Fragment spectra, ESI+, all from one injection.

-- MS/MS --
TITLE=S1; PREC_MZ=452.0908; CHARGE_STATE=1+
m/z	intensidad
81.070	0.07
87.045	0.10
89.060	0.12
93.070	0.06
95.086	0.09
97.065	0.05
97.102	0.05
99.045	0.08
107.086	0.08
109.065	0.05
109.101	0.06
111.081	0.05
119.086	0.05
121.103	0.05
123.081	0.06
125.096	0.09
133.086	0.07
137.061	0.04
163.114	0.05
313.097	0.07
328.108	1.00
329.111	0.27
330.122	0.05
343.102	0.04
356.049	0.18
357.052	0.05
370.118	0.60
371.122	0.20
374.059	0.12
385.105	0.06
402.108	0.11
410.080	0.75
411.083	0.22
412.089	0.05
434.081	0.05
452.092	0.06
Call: [M+H]+ of C22H17N3O6S; a weak lead is CC(=O)Nc1ccc(Nc2cc(S(=O)(=O)O)c(N)c3c2C(=O)c2ccccc2C3=O)cc1 or something close to it. Likely class: Anthracenes. RT 4.2 min.
Peaks: 81.070 C6H9+ | 87.045 C4H7O2+ | 93.070 C7H9+ | 97.065 C6H9O+ | 107.086 C8H11+ | 109.065 C7H9O+ | 119.086 C9H11+ | 123.081 C8H11O+ | 313.097 C20H13N2O2+ | 328.108 C20H14N3O2+ | 370.118 C22H16N3O3+ (H2O3S lost) | 374.059 C20H12N3O3S+ (C2H6O3 lost) | 402.108 C22H16N3O5+ (H2OS lost) | 410.080 C20H16N3O5S+ (C2H2O lost) | 434.081 C22H16N3O5S+ (H2O lost) | 452.092 C22H18N3O6S+ precursor
Structure candidates for C22H17N3O6S [M+H]+, most likely first: 0.18 CC(=O)Nc1ccc(Nc2cc(S(=O)(=O)O)c(N)c3c2C(=O)c2ccccc2C3=O)cc1 | 0.14 CC(=O)Nc1cccc(Nc2cc(S(=O)(=O)O)c(N)c3c2C(=O)c2ccccc2C3=O)c1 | 0.68 none of these

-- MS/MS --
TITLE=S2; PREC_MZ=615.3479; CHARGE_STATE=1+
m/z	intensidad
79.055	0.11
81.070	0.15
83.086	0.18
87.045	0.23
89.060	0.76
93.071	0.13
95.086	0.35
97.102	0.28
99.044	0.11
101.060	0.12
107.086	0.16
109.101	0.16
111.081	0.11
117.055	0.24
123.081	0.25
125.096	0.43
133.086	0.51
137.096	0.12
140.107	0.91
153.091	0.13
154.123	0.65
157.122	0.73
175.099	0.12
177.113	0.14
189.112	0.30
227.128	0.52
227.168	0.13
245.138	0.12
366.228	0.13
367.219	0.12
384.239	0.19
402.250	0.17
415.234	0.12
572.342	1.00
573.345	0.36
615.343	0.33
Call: Precursor loses HNCO to 572.342. Fragments with one fitting formula: 157.122 C9H17O2+, 137.096 C9H13O+, 125.096 C8H13O+, 123.081 C8H11O+, 117.055 C5H9O3+, 111.081 C7H11O+, 109.101 C8H13+, 107.086 C8H11+, 101.060 C5H9O2+, 99.044 C5H7O2+, 97.102 C7H13+, 95.086 C7H11+, 89.060 C4H9O2+, 87.045 C4H7O2+, 83.086 C6H11+, 81.070 C6H9+, 79.055 C6H7+. Often a marker: 89.060 (polyethylene glycol unit); isomers are possible. Tentative formulas, best first: C30H51N2O11+ (95% of fragment height). RT 4.3 min.

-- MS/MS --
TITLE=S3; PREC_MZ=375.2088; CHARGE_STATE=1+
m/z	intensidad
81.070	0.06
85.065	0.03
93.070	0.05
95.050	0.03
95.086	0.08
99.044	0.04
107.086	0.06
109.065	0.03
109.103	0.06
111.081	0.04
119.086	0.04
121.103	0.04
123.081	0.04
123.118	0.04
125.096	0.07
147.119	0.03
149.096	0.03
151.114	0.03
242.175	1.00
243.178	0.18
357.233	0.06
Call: Fragments with one fitting formula: 125.096 C8H13O+, 107.086 C8H11+, 95.086 C7H11+, 93.070 C7H9+, 81.070 C6H9+. RT 4.2 min.

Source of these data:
Organism: Homo sapiens
Acquired on: Q Exactive
Preparation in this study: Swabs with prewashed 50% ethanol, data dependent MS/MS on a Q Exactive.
Sample: extract: 50% ethanol swab; material: skin or object surface swab
Dataset: MS Group 4 Person 4.1 through 4.4
